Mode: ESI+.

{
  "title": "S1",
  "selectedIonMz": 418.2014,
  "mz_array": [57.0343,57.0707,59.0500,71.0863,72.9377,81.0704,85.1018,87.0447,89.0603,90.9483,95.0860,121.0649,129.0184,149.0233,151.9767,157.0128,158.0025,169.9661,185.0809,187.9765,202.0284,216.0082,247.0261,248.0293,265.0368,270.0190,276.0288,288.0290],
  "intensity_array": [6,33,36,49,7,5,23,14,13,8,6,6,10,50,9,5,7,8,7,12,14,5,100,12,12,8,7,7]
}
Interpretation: Fragments with one fitting formula: 85.1018 C6H13+, 71.0863 C5H11+, 59.0500 C3H7O+. Elutes at 1910 s.

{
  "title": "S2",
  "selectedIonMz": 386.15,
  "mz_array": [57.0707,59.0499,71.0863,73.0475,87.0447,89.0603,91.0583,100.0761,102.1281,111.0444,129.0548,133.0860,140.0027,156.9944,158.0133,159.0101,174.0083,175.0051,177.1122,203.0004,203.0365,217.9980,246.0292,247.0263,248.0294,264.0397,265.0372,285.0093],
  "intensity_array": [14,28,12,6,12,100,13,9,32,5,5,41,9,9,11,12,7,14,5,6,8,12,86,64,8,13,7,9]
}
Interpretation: Fragments with one fitting formula: 102.1281 C6H16N+, 89.0603 C4H9O2+, 59.0499 C3H7O+. Elutes at 1910 s.

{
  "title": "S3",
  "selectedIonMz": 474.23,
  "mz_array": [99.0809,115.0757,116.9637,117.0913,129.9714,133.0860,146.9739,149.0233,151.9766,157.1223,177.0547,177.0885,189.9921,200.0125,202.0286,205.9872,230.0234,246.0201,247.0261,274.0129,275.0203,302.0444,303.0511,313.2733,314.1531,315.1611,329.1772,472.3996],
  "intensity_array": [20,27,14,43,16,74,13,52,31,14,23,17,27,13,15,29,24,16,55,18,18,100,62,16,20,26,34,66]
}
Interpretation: Fragments with one fitting formula: 117.0913 C6H13O2+, 115.0757 C6H11O2+, 99.0809 C6H11O+. Elutes at 1910 s.

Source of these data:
Organism: Theonella swinhoei
Instrument: Q Exactive
Study design: Extracts of whole Theonella swinhoei (yellow chemotype) sponge were compared with two Entotheonella-enriched cell fractions obtained by differential centrifugation. The aim is to link the sponge's polyketides and modified peptides to the Entotheonella symbiont.
Sample: material: whole sponge; strain: yellow chemotype
Study: Theonella swinhoei (yellow chemotype) and Entotheonella enriched cell fractions
Repository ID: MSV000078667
